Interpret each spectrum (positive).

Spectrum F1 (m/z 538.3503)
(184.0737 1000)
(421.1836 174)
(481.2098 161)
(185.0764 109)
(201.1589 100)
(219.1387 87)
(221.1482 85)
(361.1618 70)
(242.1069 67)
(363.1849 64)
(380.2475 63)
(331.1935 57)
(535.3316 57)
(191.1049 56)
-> C26H53NO8P+; most likely C26H52NO8P as [M+H]+. No structure assigned. Class: Glycerophospholipids. RT = 5.5 min.
Peak formulas, by exact mass: 219.1387 = C14H19O2+; 184.0737 = C5H15NO4P+

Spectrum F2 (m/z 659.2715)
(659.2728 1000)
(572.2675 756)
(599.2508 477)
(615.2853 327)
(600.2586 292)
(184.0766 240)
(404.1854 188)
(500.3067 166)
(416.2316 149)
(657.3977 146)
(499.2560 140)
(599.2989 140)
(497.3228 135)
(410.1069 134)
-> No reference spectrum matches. No confident formula. Neutral losses: C2H4O2 to 599.2508. RT = 5.7 min

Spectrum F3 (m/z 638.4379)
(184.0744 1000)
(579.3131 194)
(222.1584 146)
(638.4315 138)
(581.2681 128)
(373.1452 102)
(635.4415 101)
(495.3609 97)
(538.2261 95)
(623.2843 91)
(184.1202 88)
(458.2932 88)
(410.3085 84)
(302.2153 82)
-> Tentative composition C32H65NO9P+. This scan alone may not settle the call. RT = 7.1 min

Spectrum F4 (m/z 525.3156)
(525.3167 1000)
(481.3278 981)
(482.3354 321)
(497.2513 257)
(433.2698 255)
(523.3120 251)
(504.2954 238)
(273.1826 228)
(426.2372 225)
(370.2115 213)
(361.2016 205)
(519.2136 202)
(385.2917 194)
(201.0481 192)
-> Tentative composition C30H46NaO6+. This scan alone may not settle the call. RT = 5.5 min

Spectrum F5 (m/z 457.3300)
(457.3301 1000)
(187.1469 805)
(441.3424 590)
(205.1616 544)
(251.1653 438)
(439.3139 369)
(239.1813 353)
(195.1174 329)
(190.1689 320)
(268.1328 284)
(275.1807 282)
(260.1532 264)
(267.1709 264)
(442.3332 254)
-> Tentative composition C29H45O4+. Much of the strong signal is not assigned to this ion. RT = 5.9 min

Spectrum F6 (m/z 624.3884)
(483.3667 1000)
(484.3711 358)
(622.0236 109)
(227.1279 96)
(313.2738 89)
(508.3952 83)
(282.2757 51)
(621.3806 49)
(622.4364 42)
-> Tentative composition C30H59NO10P+. Class: Glycerophospholipids. RT = 7.1 min.
Peak formulas, by exact mass: 483.3667 = C28H51O6+; 313.2738 = C19H37O3+; 227.1279 = C12H19O4+

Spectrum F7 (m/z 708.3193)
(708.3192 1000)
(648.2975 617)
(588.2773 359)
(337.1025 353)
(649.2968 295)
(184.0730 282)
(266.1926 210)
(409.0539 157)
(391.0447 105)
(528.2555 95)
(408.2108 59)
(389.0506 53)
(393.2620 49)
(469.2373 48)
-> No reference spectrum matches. No confident formula. Neutral losses: C2H4O2 to 648.2975, C6H12O6 to 528.2555. RT = 6.1 min

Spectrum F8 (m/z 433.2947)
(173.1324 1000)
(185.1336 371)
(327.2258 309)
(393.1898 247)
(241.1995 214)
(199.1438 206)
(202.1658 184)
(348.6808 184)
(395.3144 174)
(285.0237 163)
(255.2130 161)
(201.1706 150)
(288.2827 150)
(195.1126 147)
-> Tentative composition C26H41O5+. Much of the strong signal is not assigned to this ion. RT = 7.2 min

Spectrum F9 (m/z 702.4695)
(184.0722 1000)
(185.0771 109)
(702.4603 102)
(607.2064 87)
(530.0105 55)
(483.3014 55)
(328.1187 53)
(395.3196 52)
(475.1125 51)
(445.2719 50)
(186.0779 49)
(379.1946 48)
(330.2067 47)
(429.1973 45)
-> Likely the lipid PS 31:1 (C37H70NO10P, [M+H-H2O]+). RT = 7.3 min.
Peak formulas, by exact mass: 445.2719 = C23H42O6P+; 330.2067 = C20H28NO3+; 328.1187 = C18H18NO5+; 184.0722 = C5H15NO4P+

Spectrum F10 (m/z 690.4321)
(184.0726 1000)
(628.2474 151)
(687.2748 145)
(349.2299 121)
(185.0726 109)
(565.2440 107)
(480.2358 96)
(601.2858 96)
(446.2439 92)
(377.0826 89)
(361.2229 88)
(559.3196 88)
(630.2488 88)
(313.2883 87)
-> Tentatively the lipid PS 29:2 (C35H64NO10P, [M+H]+). RT = 6.9 min.
Peak formulas, by exact mass: 559.3196 = C32H48O6P+; 480.2358 = C21H39NO9P+; 361.2229 = C18H33O7+; 313.2883 = C23H37+; 184.0726 = C5H15NO4P+

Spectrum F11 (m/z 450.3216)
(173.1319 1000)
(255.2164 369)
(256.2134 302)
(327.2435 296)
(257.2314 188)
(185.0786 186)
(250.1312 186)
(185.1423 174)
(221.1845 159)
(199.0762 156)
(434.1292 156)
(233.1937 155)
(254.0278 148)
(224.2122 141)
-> Tentative composition C26H44NO5+. RT = 7.2 min

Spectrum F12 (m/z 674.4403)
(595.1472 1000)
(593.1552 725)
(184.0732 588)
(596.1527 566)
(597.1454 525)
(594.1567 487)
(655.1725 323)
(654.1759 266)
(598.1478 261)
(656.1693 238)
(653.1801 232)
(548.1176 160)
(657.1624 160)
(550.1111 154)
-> Tentative composition C35H65NO9P+. This scan alone may not settle the call. Much of the strong signal is not assigned to this ion. RT = 7.3 min

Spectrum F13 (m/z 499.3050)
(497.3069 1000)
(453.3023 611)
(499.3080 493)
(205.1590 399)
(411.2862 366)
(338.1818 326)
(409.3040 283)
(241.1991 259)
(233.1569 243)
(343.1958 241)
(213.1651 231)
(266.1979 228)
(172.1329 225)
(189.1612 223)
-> Tentative composition C30H43O6+. Another ion of the same compound would help confirm this. Much of the strong signal is not assigned to this ion. RT = 5.5 min

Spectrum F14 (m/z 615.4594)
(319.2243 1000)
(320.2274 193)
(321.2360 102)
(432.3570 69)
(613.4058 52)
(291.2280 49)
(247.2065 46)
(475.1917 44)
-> Tentative composition C36H64NaO6+. RT = 7.1 min.
Peak formulas, by exact mass: 319.2243 = C18H32NaO3+; 291.2280 = C17H32NaO2+; 247.2065 = C17H27O+

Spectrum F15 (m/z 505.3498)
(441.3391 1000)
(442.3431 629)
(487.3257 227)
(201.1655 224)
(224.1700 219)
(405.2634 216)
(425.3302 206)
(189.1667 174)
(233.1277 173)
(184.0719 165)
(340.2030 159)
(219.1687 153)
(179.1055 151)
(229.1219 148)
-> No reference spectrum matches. No confident formula. RT = 5.9 min

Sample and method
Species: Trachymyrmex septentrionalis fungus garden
Mass spectrometer: maXis
Method: C18 reversed phase, ESI, maXis Q-TOF
Material: fungus garden
Extract: dichloromethane/methanol
Dataset: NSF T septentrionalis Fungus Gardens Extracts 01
